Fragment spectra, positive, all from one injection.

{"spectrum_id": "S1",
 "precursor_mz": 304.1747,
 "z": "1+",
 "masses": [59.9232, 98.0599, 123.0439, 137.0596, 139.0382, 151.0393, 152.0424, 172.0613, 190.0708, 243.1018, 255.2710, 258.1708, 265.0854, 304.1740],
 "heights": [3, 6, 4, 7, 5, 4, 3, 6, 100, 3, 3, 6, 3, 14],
 "label": ["", "C5H8NO+", "C7H7O2+", "C8H9O2+", "C7H7O3+", "C8H7O3+", "", "C7H10NO4+", "C7H12NO5+", "", "", "C13H24NO4+", "", "precursor"]}
Assignment: Ion formula probably C14H26NO6+. Confidence 0.79. Retention time: 1.8 min.

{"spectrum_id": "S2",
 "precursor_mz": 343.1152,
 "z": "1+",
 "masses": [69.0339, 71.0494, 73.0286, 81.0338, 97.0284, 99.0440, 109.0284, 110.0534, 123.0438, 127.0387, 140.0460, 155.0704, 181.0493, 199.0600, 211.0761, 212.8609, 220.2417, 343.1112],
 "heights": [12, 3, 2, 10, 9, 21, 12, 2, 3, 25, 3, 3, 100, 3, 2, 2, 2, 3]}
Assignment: Candidate ion formulas, none certain: C17H20NaO6+ (80% of fragment height). Low-mass fragments fit 127.0387 C6H7O3+, 109.0284 C6H5O2+, 99.0440 C5H7O2+, 97.0284 C5H5O2+, 81.0338 C5H5O+, 69.0339 C4H5O+. Retention time: 1.9 min.

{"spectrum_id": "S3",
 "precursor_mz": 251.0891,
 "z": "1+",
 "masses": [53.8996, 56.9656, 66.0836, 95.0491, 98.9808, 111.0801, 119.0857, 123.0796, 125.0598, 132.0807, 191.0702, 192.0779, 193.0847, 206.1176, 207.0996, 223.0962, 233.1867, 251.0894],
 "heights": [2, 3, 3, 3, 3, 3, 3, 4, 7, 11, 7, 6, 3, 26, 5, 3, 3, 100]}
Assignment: Precursor loses CO2 to 207.0996. Low-mass fragments fit 132.0807 C9H10N+, 125.0598 C7H9O2+, 119.0857 C9H11+, 95.0491 C6H7O+. Retention time: 2.0 min.

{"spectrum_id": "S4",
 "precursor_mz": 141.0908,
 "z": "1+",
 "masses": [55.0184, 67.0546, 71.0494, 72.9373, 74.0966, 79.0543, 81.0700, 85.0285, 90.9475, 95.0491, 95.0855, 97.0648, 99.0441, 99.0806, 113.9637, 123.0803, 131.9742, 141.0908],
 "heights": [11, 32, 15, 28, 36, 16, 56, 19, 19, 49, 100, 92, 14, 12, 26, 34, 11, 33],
 "label": ["C3H3O+", "C5H7+", "C4H7O+", "", "", "C6H7+", "C6H9+", "C4H5O2+", "", "C6H7O+", "C7H11+", "C6H9O+", "C5H7O2+", "C6H11O+", "", "", "", "precursor"]}
Assignment: Ion C8H13O2+, likely [M+H]+ of C8H12O2; structure open. Confidence 0.73. Retention time: 2.1 min.

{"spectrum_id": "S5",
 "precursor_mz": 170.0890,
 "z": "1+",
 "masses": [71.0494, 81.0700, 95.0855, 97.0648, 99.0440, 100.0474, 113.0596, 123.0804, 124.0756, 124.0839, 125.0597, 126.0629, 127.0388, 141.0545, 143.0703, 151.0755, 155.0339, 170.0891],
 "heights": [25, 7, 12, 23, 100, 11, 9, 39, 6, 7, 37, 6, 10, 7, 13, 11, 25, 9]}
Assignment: Low-mass fragments fit 95.0855 C7H11+, 71.0494 C4H7O+. Retention time: 2.2 min.

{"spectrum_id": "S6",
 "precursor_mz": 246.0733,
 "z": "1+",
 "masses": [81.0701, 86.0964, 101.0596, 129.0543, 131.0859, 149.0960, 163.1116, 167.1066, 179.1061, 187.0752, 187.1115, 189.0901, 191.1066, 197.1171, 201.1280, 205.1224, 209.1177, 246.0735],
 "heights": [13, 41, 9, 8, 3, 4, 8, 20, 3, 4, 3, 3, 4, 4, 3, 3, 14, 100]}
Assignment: Composition C11H13NNaO4+; not identified further. This ion alone may not settle the call. Retention time: 2.3 min.

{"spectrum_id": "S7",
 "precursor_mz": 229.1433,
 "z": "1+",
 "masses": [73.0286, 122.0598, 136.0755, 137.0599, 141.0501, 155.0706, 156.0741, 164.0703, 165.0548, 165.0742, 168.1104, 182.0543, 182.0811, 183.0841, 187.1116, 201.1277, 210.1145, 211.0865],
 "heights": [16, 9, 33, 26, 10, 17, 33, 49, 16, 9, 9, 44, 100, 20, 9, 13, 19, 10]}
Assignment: Ion formula probably C12H21O4+. A better scan would help confirm this. Much of the strong signal is not assigned to this ion. Retention time: 2.3 min.

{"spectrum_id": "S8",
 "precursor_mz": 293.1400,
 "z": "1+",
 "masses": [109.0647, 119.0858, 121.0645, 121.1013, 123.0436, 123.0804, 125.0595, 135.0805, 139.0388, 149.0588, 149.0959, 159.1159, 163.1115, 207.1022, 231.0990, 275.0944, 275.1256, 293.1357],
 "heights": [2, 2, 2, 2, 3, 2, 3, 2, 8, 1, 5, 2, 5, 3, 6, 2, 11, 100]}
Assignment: Low-mass fragments fit 163.1115 C11H15O+, 149.0959 C10H13O+, 139.0388 C7H7O3+, 125.0595 C7H9O2+, 121.0645 C8H9O+, 119.0858 C9H11+, 109.0647 C7H9O+. Retention time: 2.4 min.

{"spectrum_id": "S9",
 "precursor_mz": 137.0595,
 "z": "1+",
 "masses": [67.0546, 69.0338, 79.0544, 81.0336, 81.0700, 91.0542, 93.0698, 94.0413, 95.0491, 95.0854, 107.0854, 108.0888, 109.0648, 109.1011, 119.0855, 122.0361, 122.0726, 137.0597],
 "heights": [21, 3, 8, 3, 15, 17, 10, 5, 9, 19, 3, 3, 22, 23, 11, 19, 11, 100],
 "label": ["C5H7+", "C4H5O+", "C6H7+", "C5H5O+", "C6H9+", "C7H7+", "C7H9+", "C6H6O+•", "C6H7O+", "", "", "", "C7H9O+", "", "", "C7H6O2+•", "", "precursor"]}
Assignment: Ion C8H9O2+, likely [M+H]+ of C8H8O2; structure open. Confidence 0.79. Retention time: 2.7 min.

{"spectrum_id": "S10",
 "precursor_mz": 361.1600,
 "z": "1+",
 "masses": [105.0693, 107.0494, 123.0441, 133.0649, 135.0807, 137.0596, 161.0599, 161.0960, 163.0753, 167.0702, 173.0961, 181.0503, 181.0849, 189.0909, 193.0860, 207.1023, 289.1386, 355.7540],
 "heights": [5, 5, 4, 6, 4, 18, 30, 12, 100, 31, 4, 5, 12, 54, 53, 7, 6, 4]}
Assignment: Candidate ion formulas, none certain: C15H25N2O8+ (93% of fragment height). Under C15H25N2O8+: assigned ions: 289.1386 C12H21N2O6+, 207.1023 C12H15O3+, 193.0860 C11H13O3+, 189.0909 C12H13O2+, 181.0503 C9H9O4+, 167.0702 C9H11O3+, 163.0753 C10H11O2+, 161.0960 C11H13O+, 161.0599 C10H9O2+, 137.0596 C8H9O2+, 133.0649 C9H9O+, 123.0441 C7H7O2+, 107.0494 C7H7O+, 105.0693 C8H9+. Retention time: 2.7 min.

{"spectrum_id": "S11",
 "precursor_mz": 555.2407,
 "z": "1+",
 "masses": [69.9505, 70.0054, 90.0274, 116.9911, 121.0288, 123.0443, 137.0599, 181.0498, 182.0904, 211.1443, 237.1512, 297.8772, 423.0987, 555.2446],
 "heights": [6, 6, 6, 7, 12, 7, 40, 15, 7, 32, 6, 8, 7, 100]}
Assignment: Low-mass fragments fit 137.0599 C8H9O2+, 123.0443 C7H7O2+. Retention time: 3.0 min.

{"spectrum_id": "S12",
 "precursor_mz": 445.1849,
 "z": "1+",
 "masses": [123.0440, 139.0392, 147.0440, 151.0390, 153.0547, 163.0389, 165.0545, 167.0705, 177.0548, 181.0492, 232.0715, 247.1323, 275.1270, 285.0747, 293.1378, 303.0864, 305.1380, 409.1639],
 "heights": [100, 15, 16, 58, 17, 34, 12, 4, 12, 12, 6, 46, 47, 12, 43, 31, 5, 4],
 "label": ["C7H7O2+", "C7H7O3+", "C9H7O2+", "C8H7O3+", "C8H9O3+", "C9H7O3+", "C9H9O3+", "", "C10H9O3+", "C9H9O4+", "", "C15H19O3+", "C16H19O4+", "C16H13O5+", "C16H21O5+", "C16H15O6+", "C17H21O5+", "C24H25O6+"]}
Assignment: Ion C24H29O8+, likely [M+H]+ of C24H28O8; structure open. Class: Flavonoids. Confidence 0.72. Retention time: 3.0 min.

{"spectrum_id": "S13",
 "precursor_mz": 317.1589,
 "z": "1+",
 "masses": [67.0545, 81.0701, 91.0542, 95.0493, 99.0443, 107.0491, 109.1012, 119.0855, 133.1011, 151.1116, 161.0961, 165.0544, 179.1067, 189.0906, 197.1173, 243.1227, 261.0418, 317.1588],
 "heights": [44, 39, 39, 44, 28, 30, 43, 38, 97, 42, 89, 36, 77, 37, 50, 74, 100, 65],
 "label": ["C5H7+", "C6H9+", "C7H7+", "C6H7O+", "C5H7O2+", "C7H7O+", "C8H13+", "C9H11+", "", "C10H15O+", "C11H13O+", "C9H9O3+", "C11H15O2+", "C12H13O2+", "C11H17O3+", "C12H19O5+", "", "precursor"]}
Assignment: Ion formula probably C15H25O7+. Confidence 0.63. Retention time: 3.0 min.

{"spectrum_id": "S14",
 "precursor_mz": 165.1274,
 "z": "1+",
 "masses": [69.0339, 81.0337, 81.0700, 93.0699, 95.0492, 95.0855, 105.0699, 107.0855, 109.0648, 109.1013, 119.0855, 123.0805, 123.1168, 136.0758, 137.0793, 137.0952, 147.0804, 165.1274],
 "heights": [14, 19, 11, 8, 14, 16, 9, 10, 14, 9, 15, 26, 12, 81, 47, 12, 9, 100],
 "label": ["C4H5O+", "C5H5O+", "C6H9+", "C7H9+", "C6H7O+", "C7H11+", "C8H9+", "C8H11+", "C7H9O+", "C8H13+", "C9H11+", "", "C9H15+", "", "", "C9H13O+", "", "precursor"]}
Assignment: Composition C11H17O+; not identified further. Confidence 1.00. Retention time: 3.1 min.

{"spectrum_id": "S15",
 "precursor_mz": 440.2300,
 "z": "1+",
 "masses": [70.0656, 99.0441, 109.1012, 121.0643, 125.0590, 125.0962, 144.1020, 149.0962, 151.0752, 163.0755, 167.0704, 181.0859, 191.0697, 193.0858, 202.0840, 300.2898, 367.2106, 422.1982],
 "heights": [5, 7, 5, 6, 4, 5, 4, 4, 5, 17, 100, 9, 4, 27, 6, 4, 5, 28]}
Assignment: Candidate ion formulas, none certain: C19H38NO8S+ (86% of fragment height). Low-mass fragments fit 99.0441 C5H7O2+, 70.0656 C4H8N+. Retention time: 3.1 min.

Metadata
Organism: Homo sapiens
Acquired on: Q Exactive
Method: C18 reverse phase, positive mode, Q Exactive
Time: visit 2
Treatment: sleep restriction/sleep loss
Material: stool
Extract: ethanol-water (9:1)
Dataset: ONR Primary - Stool
Repository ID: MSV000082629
